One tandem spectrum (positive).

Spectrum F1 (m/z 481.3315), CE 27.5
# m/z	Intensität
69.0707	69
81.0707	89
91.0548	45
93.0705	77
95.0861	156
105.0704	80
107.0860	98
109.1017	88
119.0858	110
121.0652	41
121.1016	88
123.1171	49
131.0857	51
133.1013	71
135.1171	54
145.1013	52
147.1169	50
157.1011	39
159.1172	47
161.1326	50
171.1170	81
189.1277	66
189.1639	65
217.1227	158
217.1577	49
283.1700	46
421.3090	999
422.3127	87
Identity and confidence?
Tentative composition C31H45O4+.

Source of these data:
Organism listed for the study: Platycodon grandiflorus
Mass spectrometer: Q Exactive
Dataset: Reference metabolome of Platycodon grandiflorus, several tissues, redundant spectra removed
